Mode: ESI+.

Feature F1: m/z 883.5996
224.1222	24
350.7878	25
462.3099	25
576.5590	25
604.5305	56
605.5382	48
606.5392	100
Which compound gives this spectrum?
Tentative composition C44H88N2O13P+. Another ion of the same compound would help confirm this. Estimated probability 0.67.
Peak formulas, by exact mass: 462.3099 = C27H45NO3P+

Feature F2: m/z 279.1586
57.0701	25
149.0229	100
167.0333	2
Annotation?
Tentatively Dibutyl phthalate, CCCCOC(=O)c1ccccc1C(=O)OCCCC or a related isomer (C16H22O4, [M+H]+). Likely class: Benzene and substituted derivatives. Estimated probability 0.52.
Ranked candidates for C16H22O4 [M+H]+: 52% Dibutyl phthalate, CCCCOC(=O)c1ccccc1C(=O)OCCCC | 15% Diisobutyl phthalate, CC(C)COC(=O)c1ccccc1C(=O)OCC(C)C | 33% other
Peak formulas, by exact mass: 57.0701 = C4H9+ | 149.0229 = C8H5O3+

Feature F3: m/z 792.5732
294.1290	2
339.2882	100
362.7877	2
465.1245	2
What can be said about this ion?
C42H83NO10P+; most likely C42H79O10P as [M+NH4]+. No structure assigned. Likely class: Glycerophospholipids. Estimated probability 0.81.
Peak formulas, by exact mass: 339.2882 = C21H39O3+

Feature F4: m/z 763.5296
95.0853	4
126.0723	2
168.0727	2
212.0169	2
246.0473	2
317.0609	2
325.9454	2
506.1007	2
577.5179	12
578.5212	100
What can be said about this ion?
Tentative composition C40H77NO10P+. The selected precursor is its M+1 isotope peak.

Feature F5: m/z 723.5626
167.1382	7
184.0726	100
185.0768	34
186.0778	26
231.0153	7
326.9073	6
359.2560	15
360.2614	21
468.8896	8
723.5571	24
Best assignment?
Tentative formulas, best first: C38H80N2O8P+, score 0.12.

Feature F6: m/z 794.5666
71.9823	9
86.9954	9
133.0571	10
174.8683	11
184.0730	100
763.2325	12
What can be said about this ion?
Tentative composition C45H81NO8P+. Estimated probability 0.75.
Peak formulas, by exact mass: 184.0730 = C5H15NO4P+

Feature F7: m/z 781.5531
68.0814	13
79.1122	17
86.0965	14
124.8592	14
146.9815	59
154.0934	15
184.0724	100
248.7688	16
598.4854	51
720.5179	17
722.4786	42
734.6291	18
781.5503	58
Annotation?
The ion is C42H80NNaO8P+. Likely class: Glycerophospholipids. The selected precursor is its M+1 isotope peak. Estimated probability 0.93.

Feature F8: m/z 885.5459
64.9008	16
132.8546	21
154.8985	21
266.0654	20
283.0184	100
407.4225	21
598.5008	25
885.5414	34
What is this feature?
C45H83NaO13P+; most likely C45H83O13P as [M+Na]+. No structure assigned. Estimated probability 0.72.
Peak formulas, by exact mass: 283.0184 = C6H13NaO9P+ | 407.4225 = C28H55O+ | 885.5414 = C45H83NaO13P+ precursor

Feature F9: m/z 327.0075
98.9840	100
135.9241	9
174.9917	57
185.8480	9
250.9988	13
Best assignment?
Tentative composition C9H19Cl3O4P+.

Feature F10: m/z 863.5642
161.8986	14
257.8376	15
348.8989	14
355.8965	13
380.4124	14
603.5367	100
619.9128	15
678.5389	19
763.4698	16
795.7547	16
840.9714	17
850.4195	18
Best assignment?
Tentative composition C45H84O13P+. Much of the strong signal is not assigned to this ion.

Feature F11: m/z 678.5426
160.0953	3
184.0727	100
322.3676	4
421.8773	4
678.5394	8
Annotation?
Likely the lipid PC O-29:0 (C37H76NO7P, [M+H]+). Estimated probability 0.81.
Peak formulas, by exact mass: 184.0727 = C5H15NO4P+ | 678.5394 = C37H77NO7P+ precursor

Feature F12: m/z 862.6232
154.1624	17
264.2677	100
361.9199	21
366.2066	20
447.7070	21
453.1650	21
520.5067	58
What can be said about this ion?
Tentatively the lipid Hex2Cer 34:1;O2 (C46H87NO13, [M+H]+). Estimated probability 0.51.
Peak formulas, by exact mass: 264.2677 = C18H34N+ | 366.2066 = C23H28NO3+ | 520.5067 = C34H66NO2+

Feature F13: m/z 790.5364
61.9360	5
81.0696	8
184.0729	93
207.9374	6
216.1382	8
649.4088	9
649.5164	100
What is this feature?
Tentative composition C45H77NO8P+. Estimated probability 0.72.
Peak formulas, by exact mass: 81.0696 = C6H9+ | 184.0729 = C5H15NO4P+ | 216.1382 = C14H18NO+ | 649.5164 = C43H69O4+

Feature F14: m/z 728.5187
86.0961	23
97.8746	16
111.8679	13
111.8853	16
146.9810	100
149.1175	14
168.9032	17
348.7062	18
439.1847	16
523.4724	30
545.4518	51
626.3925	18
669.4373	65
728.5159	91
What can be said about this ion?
C38H76NNaO8P+; most likely C38H76NO8P as [M+Na]+. No structure assigned. Likely class: Glycerophospholipids. Estimated probability 0.71.
Peak formulas, by exact mass: 86.0961 = C5H12N+ | 146.9810 = C2H5NaO4P+ | 149.1175 = C7H17O3+ | 545.4518 = C33H62NaO4+ | 728.5159 = C38H76NNaO8P+ precursor

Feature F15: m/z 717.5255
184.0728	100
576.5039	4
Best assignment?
Tentative composition C39H75NO8P+.

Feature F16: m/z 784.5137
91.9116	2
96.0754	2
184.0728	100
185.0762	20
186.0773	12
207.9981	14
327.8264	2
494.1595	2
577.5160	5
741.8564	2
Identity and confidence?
Tentatively the lipid PS 36:4 (C42H74NO10P, [M+H]+). Estimated probability 0.59.
Peak formulas, by exact mass: 184.0728 = C5H15NO4P+ | 577.5160 = C37H69O4+

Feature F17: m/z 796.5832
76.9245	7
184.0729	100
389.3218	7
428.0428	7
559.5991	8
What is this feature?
Tentative composition C45H83NO8P+. Likely class: Glycerophospholipids. Estimated probability 0.86.
Peak formulas, by exact mass: 184.0729 = C5H15NO4P+

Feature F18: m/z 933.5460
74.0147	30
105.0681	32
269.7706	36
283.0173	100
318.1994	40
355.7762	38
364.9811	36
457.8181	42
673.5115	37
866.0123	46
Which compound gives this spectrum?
Likely the lipid PI 40:6 (C49H83O13P, [M+Na]+).

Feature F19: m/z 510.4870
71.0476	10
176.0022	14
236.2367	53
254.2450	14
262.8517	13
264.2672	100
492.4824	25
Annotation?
Tentative formulas, best first: C32H64NO3+, score 0.48.

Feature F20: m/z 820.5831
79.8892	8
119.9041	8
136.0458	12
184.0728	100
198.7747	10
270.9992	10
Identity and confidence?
Tentative composition C47H83NO8P+. Likely class: Glycerophospholipids. Estimated probability 0.84.
Peak formulas, by exact mass: 184.0728 = C5H15NO4P+ | 270.9992 = C10H8O7P+

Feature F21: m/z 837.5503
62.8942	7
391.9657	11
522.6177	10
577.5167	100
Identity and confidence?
C43H82O13P+; most likely C43H81O13P as [M+H]+. No structure assigned. Estimated probability 0.81.
Peak formulas, by exact mass: 577.5167 = C37H69O4+

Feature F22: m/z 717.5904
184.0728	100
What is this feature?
Likely the lipid SM 35:1;O2 (C40H81N2O6P, [M+H]+). Estimated probability 0.86.
Peak formulas, by exact mass: 184.0728 = C5H15NO4P+

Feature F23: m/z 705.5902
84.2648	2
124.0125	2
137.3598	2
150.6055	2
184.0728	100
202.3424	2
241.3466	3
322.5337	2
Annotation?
The ion is C39H82N2O6P+. Likely class: Sphingolipids. A better scan would help confirm this. Estimated probability 0.94.
Peak formulas, by exact mass: 184.0728 = C5H15NO4P+

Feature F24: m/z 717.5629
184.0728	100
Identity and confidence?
Likely the lipid PC O-32:2 (C40H78NO7P, [M+H]+). The selected precursor is its M+1 isotope peak. Estimated probability 0.83.

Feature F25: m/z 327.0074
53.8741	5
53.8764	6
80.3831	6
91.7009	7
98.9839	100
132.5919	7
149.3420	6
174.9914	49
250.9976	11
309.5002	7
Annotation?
Tentative composition C9H19Cl3O4P+.

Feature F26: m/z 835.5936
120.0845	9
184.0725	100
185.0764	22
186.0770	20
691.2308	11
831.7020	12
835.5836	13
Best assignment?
Tentative composition C47H84N2O8P+. Another ion of the same compound would help confirm this. Estimated probability 0.67.
Peak formulas, by exact mass: 184.0725 = C5H15NO4P+ | 835.5836 = C47H84N2O8P+ precursor

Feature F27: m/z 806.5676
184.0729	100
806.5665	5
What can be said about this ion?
C46H81NO8P+; most likely C46H80NO8P as [M+H]+. No structure assigned. Likely class: Glycerophospholipids. Estimated probability 0.88.
Peak formulas, by exact mass: 184.0729 = C5H15NO4P+ | 806.5665 = C46H81NO8P+ precursor

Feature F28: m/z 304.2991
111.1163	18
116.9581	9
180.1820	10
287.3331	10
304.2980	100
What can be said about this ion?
Tentative composition C21H38N+.

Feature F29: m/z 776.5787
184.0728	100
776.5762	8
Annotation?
Tentatively the lipid PC 34:1;O (C42H82NO9P, [M+H]+). Estimated probability 0.58.
Peak formulas, by exact mass: 184.0728 = C5H15NO4P+ | 776.5762 = C42H83NO9P+ precursor

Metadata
Species: Homo sapiens
MS platform: Thermo Q Exactive Orbitrap
Study design: Lipidomics of CWR22res prostate cancer cells comparing empty-vector control with THEM6 overexpression. Part of a study of how THEM6 shapes lipid remodelling, especially ether lipids, in castration-resistant prostate cancer. Each line was run in three biological replicates with three injection sets.
Sample metadata: genotype: THEM6 overexpression; strain: CWR22res; material: prostate cancer cells; extract: butanol-methanol 1:1; condition: CWR22res_T6_OE
Dataset: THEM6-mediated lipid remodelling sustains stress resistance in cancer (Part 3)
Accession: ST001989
